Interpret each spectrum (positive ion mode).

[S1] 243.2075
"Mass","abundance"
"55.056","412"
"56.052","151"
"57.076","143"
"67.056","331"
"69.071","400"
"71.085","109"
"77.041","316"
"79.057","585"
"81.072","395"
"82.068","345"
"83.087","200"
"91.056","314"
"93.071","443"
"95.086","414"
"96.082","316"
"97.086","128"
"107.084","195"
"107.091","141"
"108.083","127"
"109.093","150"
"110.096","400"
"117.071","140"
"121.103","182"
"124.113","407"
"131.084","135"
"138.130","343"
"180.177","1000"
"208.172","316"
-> Likely formula C13H23NO2 ([M+NH4]+, ion C13H27N2O2+). Elutes at 5.1 min.
Chance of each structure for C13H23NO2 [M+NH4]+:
- 12-cyanododecanoic acid, N#CCCCCCCCCCCCC(=O)O, p=0.32
- not listed, p=0.68
Peak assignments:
- m/z 208.172 C13H22NO+ (loss of H2O + NH3)
- m/z 180.177 C12H22N+ (loss of CH5NO2)
- m/z 124.113 C8H14N+
- m/z 121.103 C9H13+
- m/z 117.071 C9H9+
- m/z 110.096 C7H12N+
- m/z 108.083 C7H10N+
- m/z 96.082 C6H10N+
- m/z 95.086 C7H11+
- m/z 93.071 C7H9+
- m/z 83.087 C6H11+
- m/z 71.085 C5H11+
- m/z 69.071 C5H9+

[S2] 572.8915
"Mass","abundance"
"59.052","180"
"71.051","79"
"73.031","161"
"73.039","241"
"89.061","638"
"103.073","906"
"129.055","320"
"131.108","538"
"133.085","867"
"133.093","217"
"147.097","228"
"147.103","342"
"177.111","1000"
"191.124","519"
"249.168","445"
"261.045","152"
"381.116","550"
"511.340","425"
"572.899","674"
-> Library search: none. Formula: undetermined. By mass alone: 89.061 C4H9O2+, 73.039 C2H5N2O+, 71.051 C4H7O+. Often a marker: 89.061 (polyethylene glycol unit); isomers are possible. Elutes at 5.1 min.

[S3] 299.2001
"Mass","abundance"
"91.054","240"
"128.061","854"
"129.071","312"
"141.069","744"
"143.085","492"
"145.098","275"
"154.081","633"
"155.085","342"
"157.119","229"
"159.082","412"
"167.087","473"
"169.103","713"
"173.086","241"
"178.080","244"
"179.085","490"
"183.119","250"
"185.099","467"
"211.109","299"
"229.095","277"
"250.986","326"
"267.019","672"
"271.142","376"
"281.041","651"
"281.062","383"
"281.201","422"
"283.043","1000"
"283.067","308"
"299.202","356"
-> Ion formula probably C20H27O2+. Some main peaks are unassigned, so the spectrum may be mixed. Elutes at 5.1 min.

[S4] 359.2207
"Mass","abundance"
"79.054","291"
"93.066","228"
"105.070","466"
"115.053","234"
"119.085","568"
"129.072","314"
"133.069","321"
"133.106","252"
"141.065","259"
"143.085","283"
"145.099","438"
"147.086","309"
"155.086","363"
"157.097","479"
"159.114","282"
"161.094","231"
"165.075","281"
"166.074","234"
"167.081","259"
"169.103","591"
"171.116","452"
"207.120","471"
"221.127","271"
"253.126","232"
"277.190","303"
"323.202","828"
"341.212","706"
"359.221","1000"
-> Composition C22H31O4+; not identified further. Elutes at 5.1 min.

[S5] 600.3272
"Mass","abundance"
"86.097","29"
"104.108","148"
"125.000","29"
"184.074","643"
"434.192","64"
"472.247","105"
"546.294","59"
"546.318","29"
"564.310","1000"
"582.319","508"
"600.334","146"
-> Likely the lipid PC 22:5;O (C30H50NO9P, [M+H]+). Elutes at 5.1 min.
Peak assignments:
- m/z 600.334 C30H51NO9P+ (precursor)
- m/z 582.319 C30H49NO8P+ (loss of H2O)
- m/z 564.310 C30H47NO7P+ (loss of 2 H2O)
- m/z 472.247 C23H39NO7P+
- m/z 434.192 C19H33NO8P+
- m/z 184.074 C5H15NO4P+
- m/z 104.108 C5H14NO+

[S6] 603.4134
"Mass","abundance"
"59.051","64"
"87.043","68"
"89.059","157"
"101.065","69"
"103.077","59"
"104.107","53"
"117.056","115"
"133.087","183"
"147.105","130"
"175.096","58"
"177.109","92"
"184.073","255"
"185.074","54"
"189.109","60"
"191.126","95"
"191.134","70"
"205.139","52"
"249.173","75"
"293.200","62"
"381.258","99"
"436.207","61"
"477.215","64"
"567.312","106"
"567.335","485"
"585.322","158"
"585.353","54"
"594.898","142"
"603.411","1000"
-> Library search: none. Formula: undetermined. By mass alone: 117.056 C5H9O3+, 104.107 C5H14NO+, 103.077 C5H11O2+, 89.059 C4H9O2+. Often a marker: 89.059 (polyethylene glycol unit); isomers are possible. Elutes at 5.1 min.

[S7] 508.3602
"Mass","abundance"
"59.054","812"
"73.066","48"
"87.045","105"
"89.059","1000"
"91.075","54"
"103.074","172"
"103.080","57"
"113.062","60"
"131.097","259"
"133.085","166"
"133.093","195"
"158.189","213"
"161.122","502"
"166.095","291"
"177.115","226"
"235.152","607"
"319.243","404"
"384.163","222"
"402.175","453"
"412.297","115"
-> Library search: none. Formula: undetermined. By mass alone: 91.075 C4H11O2+, 87.045 C4H7O2+. Elutes at 5.2 min.

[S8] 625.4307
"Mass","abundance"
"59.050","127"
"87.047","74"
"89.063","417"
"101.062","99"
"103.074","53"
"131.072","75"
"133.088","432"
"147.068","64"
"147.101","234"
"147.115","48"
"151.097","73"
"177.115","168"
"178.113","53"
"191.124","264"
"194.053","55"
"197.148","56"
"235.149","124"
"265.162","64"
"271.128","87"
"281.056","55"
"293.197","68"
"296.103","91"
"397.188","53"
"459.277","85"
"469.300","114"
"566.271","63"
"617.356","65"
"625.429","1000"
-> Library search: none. Formula: undetermined. By mass alone: 101.062 C5H9O2+, 59.050 C3H7O+. Elutes at 5.2 min.

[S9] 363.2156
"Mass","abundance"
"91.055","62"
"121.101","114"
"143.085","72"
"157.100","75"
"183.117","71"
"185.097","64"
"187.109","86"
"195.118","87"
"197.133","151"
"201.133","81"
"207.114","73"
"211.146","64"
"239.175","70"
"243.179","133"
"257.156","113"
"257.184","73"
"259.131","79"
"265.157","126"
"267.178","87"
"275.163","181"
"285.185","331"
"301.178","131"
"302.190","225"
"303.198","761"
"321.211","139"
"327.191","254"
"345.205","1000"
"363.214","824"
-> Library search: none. Formula: undetermined. Mass differences fit C2H4O2 to 303.198. By mass alone: 121.101 C9H13+, 91.055 C7H7+. Elutes at 5.2 min.

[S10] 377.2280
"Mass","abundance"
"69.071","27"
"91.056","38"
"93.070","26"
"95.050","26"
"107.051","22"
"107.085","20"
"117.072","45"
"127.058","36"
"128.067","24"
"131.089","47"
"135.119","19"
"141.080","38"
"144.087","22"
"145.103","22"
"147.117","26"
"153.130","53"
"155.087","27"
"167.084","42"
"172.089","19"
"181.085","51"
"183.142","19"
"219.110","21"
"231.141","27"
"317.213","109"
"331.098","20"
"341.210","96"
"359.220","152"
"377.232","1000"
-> Ion formula probably C20H34NaO5+. Elutes at 5.2 min.
Peak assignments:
- m/z 377.232 C20H34NaO5+ (precursor)
- m/z 359.220 C20H32NaO4+ (loss of H2O)
- m/z 317.213 C20H29O3+ (loss of H5NaO2)
- m/z 181.085 C8H14NaO3+
- m/z 155.087 C12H11+
- m/z 147.117 C11H15+
- m/z 145.103 C11H13+
- m/z 135.119 C10H15+
- m/z 117.072 C9H9+
- m/z 95.050 C6H7O+
- m/z 93.070 C7H9+
- m/z 91.056 C7H7+
- m/z 69.071 C5H9+

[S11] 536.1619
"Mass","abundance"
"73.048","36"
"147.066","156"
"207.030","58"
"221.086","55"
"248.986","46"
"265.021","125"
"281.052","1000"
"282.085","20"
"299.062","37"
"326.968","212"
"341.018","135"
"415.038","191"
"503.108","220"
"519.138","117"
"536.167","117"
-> Likely siloxane background ion. Elutes at 5.2 min.

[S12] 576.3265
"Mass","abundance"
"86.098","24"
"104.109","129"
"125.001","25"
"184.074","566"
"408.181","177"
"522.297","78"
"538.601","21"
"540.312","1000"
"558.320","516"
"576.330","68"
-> Tentatively the lipid LPC 20:4;O2 (C28H50NO9P, [M+H]+). Elutes at 5.2 min.
Peak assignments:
- m/z 576.330 C28H51NO9P+ (precursor)
- m/z 558.320 C28H49NO8P+ (loss of H2O)
- m/z 540.312 C28H47NO7P+ (loss of 2 H2O)
- m/z 408.181 C17H31NO8P+
- m/z 184.074 C5H15NO4P+
- m/z 104.109 C5H14NO+

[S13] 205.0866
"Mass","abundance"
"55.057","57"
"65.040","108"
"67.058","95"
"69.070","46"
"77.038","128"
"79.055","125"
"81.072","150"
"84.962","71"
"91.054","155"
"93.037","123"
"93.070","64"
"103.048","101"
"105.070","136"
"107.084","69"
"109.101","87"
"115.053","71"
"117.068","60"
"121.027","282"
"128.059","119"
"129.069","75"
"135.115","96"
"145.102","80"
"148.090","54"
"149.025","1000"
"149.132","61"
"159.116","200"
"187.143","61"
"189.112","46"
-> Ion formula probably C12H13O3+. Elutes at 5.2 min.
Peak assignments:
- m/z 149.025 C8H5O3+ (loss of C4H8)
- m/z 129.069 C10H9+ (loss of C2H4O3)
- m/z 105.070 C8H9+
- m/z 93.070 C7H9+
- m/z 91.054 C7H7+
- m/z 79.055 C6H7+
- m/z 77.038 C6H5+
- m/z 69.070 C5H9+
- m/z 65.040 C5H5+

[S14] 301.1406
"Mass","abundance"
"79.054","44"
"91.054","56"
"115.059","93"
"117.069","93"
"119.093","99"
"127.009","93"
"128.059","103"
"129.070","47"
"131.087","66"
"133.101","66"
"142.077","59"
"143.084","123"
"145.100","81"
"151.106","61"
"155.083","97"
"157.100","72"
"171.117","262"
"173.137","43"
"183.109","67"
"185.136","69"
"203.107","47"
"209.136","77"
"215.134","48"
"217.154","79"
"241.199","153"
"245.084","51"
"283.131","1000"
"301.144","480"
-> Ion formula probably C16H22NaO4+. Elutes at 5.2 min.
Peak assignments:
- m/z 301.144 C16H22NaO4+ (precursor)
- m/z 283.131 C16H20NaO3+ (loss of H2O)
- m/z 203.107 C13H15O2+ (loss of C3H7NaO2)
- m/z 171.117 C13H15+
- m/z 133.101 C10H13+
- m/z 131.087 C10H11+
- m/z 129.070 C10H9+
- m/z 91.054 C7H7+
- m/z 79.054 C6H7+

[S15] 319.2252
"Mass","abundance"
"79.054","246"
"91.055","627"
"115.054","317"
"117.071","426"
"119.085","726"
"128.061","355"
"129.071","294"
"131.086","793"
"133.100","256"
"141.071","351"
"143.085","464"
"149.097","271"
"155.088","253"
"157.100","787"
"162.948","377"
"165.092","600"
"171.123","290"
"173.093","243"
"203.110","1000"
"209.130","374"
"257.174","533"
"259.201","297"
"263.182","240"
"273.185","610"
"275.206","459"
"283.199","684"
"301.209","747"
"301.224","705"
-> Likely formula C20H30O3 ([M+H]+, ion C20H31O3+). Elutes at 5.2 min.

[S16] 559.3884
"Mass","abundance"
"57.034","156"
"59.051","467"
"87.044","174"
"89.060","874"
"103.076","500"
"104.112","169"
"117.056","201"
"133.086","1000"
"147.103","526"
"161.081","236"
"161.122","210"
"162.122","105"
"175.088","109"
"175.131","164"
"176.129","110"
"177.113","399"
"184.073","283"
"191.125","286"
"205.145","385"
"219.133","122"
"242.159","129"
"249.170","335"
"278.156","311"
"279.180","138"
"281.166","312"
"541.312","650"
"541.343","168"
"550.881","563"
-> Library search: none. Formula: undetermined. By mass alone: 117.056 C5H9O3+, 89.060 C4H9O2+, 87.044 C4H7O2+, 59.051 C3H7O+, 57.034 C3H5O+. Often a marker: 89.060 (polyethylene glycol unit); isomers are possible. Elutes at 5.2 min.

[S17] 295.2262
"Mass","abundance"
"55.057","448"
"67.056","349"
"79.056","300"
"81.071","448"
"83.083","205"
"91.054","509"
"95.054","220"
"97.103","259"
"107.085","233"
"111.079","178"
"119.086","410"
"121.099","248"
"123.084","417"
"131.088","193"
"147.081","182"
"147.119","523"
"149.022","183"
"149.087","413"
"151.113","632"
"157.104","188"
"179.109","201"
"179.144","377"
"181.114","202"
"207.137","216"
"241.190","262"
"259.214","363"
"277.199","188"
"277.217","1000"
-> Composition C18H31O3+; not identified further. Elutes at 5.2 min.

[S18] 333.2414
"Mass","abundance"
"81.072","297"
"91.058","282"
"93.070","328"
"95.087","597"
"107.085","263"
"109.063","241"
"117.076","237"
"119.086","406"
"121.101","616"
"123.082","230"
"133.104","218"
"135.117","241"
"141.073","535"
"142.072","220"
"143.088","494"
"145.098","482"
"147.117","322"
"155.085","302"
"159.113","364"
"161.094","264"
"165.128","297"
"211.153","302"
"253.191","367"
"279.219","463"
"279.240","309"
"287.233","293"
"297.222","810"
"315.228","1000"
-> Composition C21H33O3+; not identified further. Elutes at 5.2 min.

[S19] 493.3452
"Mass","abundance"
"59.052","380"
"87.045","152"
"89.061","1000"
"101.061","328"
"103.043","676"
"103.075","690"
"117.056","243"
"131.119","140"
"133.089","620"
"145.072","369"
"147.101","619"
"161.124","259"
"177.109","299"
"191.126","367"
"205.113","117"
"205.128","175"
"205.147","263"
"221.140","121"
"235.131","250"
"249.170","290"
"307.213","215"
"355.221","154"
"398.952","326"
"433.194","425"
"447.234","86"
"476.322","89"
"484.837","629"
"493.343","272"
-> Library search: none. Formula: undetermined. By mass alone: 101.061 C5H9O2+, 89.061 C4H9O2+, 87.045 C4H7O2+. Often a marker: 89.061 (polyethylene glycol unit); isomers are possible. Elutes at 5.2 min.

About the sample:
Source: Homo sapiens
MS platform: Q-Tof Premier
Study design: Serum metabolomics of human samples analysed by LC-MS on a Q-Tof Premier.
Material: serum
Method: Q-Tof Premier
Dataset: serum metabolomics
